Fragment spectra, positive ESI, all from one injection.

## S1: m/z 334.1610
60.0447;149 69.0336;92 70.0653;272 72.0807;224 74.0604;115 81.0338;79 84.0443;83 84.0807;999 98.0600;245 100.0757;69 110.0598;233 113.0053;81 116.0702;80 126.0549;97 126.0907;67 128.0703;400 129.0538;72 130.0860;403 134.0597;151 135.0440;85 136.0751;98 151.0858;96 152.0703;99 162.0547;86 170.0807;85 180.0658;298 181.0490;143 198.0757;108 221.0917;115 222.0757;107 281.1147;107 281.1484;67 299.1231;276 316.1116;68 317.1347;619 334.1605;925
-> Neutral losses: NH3 to 317.1347, H2O + NH3 to 299.1231. Tentative formulas, best first: C13H24N3O7+ 0.80. Under C13H24N3O7+: assigned ions: 317.1347 C13H21N2O7+, 299.1231 C13H19N2O6+, 222.0757 C11H12NO4+, 221.0917 C11H13N2O3+, 198.0757 C9H12NO4+, 181.0490 C9H9O4+, 180.0658 C9H10NO3+, 170.0807 C8H12NO3+, 162.0547 C9H8NO2+, 152.0703 C8H10NO2+, 151.0858 C8H11N2O+, 136.0751 C8H10NO+, 135.0440 C8H7O2+, 134.0597 C8H8NO+, 130.0860 C6H12NO2+, 129.0538 C6H9O3+, 128.0703 C6H10NO2+, 126.0907 C7H12NO+, 126.0549 C6H8NO2+, 116.0702 C5H10NO2+, 110.0598 C6H8NO+, 100.0757 C5H10NO+, 98.0600 C5H8NO+, 84.0807 C5H10N+, 84.0443 C4H6NO+, 81.0338 C5H5O+, 74.0604 C3H8NO+, 72.0807 C4H10N+, 70.0653 C4H8N+, 69.0336 C4H5O+, 60.0447 C2H6NO+. tR 21 s.

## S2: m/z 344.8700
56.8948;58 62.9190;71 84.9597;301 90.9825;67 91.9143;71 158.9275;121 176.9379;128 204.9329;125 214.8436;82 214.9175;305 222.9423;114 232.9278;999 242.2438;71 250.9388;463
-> Likely inorganic or metal-containing ion. (p = 0.80). tR 720 s.

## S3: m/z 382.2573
65.8954;55 84.0810;94(C5H10N+) 87.9912;59 125.0964;65(C8H13O+) 147.0437;444(C9H7O2+) 147.1167;73(C11H15+) 235.1432;121 236.8298;68 318.2078;121 364.2492;251(C21H34NO4+) 365.1949;92 382.2603;999(C21H36NO5+ precursor)
-> Tentative composition C21H36NO5+. (p = 0.81). tR 220 s.

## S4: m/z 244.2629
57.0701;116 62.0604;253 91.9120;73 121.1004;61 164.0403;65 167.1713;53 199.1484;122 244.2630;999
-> Likely formula C15H33NO ([M+H]+, ion C15H34NO+). tR 316 s.

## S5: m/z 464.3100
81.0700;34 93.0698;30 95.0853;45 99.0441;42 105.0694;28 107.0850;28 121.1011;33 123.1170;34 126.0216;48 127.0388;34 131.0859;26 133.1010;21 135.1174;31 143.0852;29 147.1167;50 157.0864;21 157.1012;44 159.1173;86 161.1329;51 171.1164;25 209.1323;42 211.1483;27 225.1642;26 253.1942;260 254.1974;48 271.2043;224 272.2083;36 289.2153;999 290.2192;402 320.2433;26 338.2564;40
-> Low-mass fragments fit 161.1329 C12H17+, 159.1173 C12H15+. Tentative formulas, best first: C25H42N3O5+ 0.14. tR 340 s.

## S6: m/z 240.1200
55.0546;103(C4H7+) 101.0593;115(C5H9O2+) 108.0445;86(C6H6NO+) 126.0546;129(C6H8NO2+) 140.0705;317(C7H10NO2+) 214.2435;63 240.1215;999(C12H18NO4+ precursor)
-> Likely formula C12H17NO4 ([M+H]+, ion C12H18NO4+). (p = 0.72). tR 66 s.

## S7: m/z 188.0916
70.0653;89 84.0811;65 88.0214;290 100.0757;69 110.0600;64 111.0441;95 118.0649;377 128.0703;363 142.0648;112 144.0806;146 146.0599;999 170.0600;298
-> Tentative composition C8H14NO4+. Much of the strong signal is not assigned to this ion. tR 134 s.

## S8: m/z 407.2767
67.0547;51(C5H7+) 81.0701;72(C6H9+) 93.0694;46(C7H9+) 95.0854;69(C7H11+) 99.0890;43 105.0699;53(C8H9+) 107.0854;180(C8H11+) 121.1014;54(C9H13+) 131.0850;68(C10H11+) 133.1011;50(C10H13+) 135.1158;62(C10H15+) 145.1008;147(C11H13+) 147.1168;55(C11H15+) 157.1013;90(C12H13+) 159.1167;210(C12H15+) 161.1324;56(C12H17+) 173.1321;59(C13H17+) 175.1124;52(C12H15O+) 185.1326;56(C14H17+) 197.1319;62(C15H17+) 199.1472;93(C15H19+) 209.1311;53 211.1492;58 213.1637;161(C16H21+) 229.1590;62(C16H21O+) 245.1538;77(C16H21O2+) 265.1946;46 317.2260;98(C24H29+) 325.2518;212(C23H33O+) 335.2366;174(C24H31O+) 336.2395;90 353.2484;623(C24H33O2+) 354.2503;200 371.2578;999(C24H35O3+) 372.2597;411 389.2698;45(C24H37O4+)
-> Likely 3-alpha-7-beta-12-keto, CC(CCC(=O)O)C1CCC2C3C(O)CC4CC(O)CCC4(C)C3CC(=O)C12C or a close isomer (C24H38O5, [M+H]+). (p = 0.72). tR 251 s.
Chance of each structure for C24H38O5 [M+H]+: 0.23 3-alpha-7-beta-12-keto, CC(CCC(=O)O)C1CCC2C3C(O)CC4CC(O)CCC4(C)C3CC(=O)C12C; 0.09 CC(CCC(=O)O)C1CCC2C3C(=O)CC4CC(O)CCC4(C)C3C(O)CC12C; 0.08 3alpha,12beta-Dihydroxy-11-oxo-5beta-cholan-24-oic Acid, CC(CCC(=O)O)C1CCC2C3CCC4CC(O)CCC4(C)C3C(=O)C(O)C12C; 0.03 CC(CCC(=O)O)C1CC(=O)C2C3CCC4CC(O)CCC4(C)C3CC(O)C12C; 0.57 something else

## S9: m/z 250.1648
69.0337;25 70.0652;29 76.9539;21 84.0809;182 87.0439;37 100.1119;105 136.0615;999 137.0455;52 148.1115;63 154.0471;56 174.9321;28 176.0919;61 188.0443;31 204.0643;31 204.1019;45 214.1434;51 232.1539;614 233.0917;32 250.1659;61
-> Tentative composition C11H24NO5+. tR 30 s.

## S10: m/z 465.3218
67.0547;41(C5H7+) 70.9791;34 75.0267;58 81.0700;55(C6H9+) 85.0648;84(C5H9O+) 95.0855;80(C7H11+) 105.0697;35 107.0856;54(C8H11+) 113.0595;91(C6H9O2+) 117.0695;161(C9H9+) 121.1006;56(C9H13+) 126.0218;75 143.0854;84(C11H11+) 143.1057;39 145.1010;53(C11H13+) 147.1168;58(C11H15+) 149.1321;55(C11H17+) 157.1008;51(C12H13+) 159.1169;73(C12H15+) 175.1108;54(C12H15O+) 195.1154;70 197.1326;42(C15H17+) 209.1326;73(C16H17+) 223.1480;72(C17H19+) 241.1954;161(C18H25+) 251.1795;426(C19H23+) 269.1894;999 270.1932;55 287.1997;689(C19H27O2+) 305.2103;885(C19H29O3+) 306.2110;55 320.9460;43 389.2681;81(C24H37O4+) 440.3504;49 447.3072;386 448.3151;57
-> Likely formula C27H44O6 ([M+H]+, ion C27H45O6+). Likely class: Steroids and steroid derivatives. (p = 0.93). tR 284 s.

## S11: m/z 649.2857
66.8940;30 140.0706;271(C7H10NO2+) 174.0544;70(C10H8NO2+) 204.0655;134(C11H10NO3+) 287.1386;217(C16H19N2O3+) 305.1487;999(C16H21N2O4+) 313.1190;131(C17H17N2O4+) 418.1740;73(C24H24N3O4+) 476.1789;148 477.1861;153(C23H29N2O9+) 617.2584;166(C33H37N4O8+) 636.5069;46
-> Tentative composition C34H41N4O9+. (p = 0.61). tR 204 s.

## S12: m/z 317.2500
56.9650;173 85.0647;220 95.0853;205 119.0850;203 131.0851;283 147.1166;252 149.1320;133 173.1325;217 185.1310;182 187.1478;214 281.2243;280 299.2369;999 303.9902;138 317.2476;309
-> Low-mass fragments fit 95.0853 C7H11+, 85.0647 C5H9O+. tR 291 s.

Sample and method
Organism: Mus musculus
Acquired on: Q Exactive
Study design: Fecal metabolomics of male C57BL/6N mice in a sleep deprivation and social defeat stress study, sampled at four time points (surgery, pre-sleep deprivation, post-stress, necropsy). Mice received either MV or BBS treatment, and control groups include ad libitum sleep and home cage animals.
Sample: material: stool; method: C18 reverse phase, positive mode, Q Exactive; latitude and longitude as deposited: 42.06 N, 87.67 W; treatment: MV; extract: methanol-water (1:1); strain: C57BL/6N; sleep: ad libitum; time: pre sleep deprivation
Dataset: ONR Primary - Stool
Repository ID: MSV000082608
